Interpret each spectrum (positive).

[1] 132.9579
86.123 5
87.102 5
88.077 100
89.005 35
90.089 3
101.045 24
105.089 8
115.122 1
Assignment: Likely inorganic or metal-containing ion. A better scan would help confirm this. Retention time: 579 s.

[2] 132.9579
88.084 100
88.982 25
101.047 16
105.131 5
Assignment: Likely inorganic or metal-containing ion. A better scan would help confirm this. Retention time: 575 s.

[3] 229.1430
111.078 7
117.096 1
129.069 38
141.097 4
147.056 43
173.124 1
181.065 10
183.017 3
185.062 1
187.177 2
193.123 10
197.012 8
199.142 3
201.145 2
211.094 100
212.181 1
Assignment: Composition C12H21O4+; not identified further. A better scan would help confirm this. Much of the strong signal is not assigned to this ion. Retention time: 574 s.

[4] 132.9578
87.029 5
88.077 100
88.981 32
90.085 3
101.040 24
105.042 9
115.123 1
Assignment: Likely inorganic or metal-containing ion. A better scan would help confirm this. Retention time: 580 s.

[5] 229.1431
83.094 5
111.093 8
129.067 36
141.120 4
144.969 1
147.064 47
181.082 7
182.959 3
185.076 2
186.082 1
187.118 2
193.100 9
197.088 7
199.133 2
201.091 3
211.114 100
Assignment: Composition C12H21O4+; not identified further. A better scan would help confirm this. Much of the strong signal is not assigned to this ion. Retention time: 578 s.

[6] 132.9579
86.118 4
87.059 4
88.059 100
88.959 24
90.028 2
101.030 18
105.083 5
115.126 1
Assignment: Likely inorganic or metal-containing ion. A better scan would help confirm this. Retention time: 577 s.

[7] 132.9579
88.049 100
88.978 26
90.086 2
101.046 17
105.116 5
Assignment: Likely inorganic or metal-containing ion. A better scan would help confirm this. Retention time: 576 s.

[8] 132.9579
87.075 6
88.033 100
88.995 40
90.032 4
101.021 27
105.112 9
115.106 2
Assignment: Likely inorganic or metal-containing ion. A better scan would help confirm this. Retention time: 582 s.

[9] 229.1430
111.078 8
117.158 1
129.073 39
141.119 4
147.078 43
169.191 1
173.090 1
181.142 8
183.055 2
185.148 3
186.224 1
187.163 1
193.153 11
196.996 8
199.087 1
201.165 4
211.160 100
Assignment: Composition C12H21O4+; not identified further. A better scan would help confirm this. Much of the strong signal is not assigned to this ion. Retention time: 576 s.

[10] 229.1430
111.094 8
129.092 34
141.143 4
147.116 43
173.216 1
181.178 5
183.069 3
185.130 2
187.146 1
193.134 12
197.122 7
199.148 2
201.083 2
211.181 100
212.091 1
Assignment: Ion formula probably C12H21O4+. A better scan would help confirm this. Much of the strong signal is not assigned to this ion. Retention time: 582 s.

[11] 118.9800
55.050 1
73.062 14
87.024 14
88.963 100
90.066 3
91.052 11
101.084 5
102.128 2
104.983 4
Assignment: Likely inorganic or metal-containing ion. A better scan would help confirm this. Retention time: 582 s.

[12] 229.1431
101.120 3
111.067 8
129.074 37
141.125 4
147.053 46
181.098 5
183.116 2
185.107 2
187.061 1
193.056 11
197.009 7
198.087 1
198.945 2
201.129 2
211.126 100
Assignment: Ion formula probably C12H21O4+. A better scan would help confirm this. Much of the strong signal is not assigned to this ion. Retention time: 579 s.

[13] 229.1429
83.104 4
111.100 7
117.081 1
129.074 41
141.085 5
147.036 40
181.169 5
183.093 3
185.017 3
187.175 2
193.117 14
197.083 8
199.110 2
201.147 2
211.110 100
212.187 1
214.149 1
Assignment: Composition C12H21O4+; not identified further. A better scan would help confirm this. Much of the strong signal is not assigned to this ion. Retention time: 580 s.

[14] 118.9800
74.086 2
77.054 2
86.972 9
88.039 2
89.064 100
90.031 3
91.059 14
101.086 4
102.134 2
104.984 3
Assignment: Likely inorganic or metal-containing ion. A better scan would help confirm this. Retention time: 576 s.

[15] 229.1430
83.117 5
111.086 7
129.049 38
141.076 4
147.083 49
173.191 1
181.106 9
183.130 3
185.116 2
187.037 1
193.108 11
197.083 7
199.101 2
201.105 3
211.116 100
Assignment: Ion formula probably C12H21O4+. A better scan would help confirm this. Much of the strong signal is not assigned to this ion. Retention time: 575 s.

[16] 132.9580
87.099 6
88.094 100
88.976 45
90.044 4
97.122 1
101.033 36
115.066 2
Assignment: Likely inorganic or metal-containing ion. A better scan would help confirm this. Retention time: 583 s.

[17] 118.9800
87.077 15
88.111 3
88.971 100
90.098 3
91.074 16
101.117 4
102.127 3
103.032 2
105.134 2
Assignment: Likely inorganic or metal-containing ion. A better scan would help confirm this. Retention time: 583 s.

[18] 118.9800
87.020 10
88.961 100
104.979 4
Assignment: Likely inorganic or metal-containing ion. A better scan would help confirm this. Retention time: 574 s.

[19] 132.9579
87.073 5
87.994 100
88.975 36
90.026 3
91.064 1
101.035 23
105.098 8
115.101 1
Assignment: Likely inorganic or metal-containing ion. A better scan would help confirm this. Retention time: 573 s.

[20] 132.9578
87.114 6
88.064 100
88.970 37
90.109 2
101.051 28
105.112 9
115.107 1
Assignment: Likely inorganic or metal-containing ion. A better scan would help confirm this. Retention time: 581 s.

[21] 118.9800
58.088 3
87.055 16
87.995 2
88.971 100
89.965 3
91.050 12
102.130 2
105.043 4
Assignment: Likely inorganic or metal-containing ion. A better scan would help confirm this. Retention time: 575 s.

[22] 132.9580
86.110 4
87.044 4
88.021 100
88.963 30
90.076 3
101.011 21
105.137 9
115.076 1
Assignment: Likely inorganic or metal-containing ion. A better scan would help confirm this. Retention time: 578 s.

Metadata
Source: Homo sapiens
Instrument: LTQ Orbitrap Velos (Thermo Scientific)
Sample metadata: material: maternal plasma
Data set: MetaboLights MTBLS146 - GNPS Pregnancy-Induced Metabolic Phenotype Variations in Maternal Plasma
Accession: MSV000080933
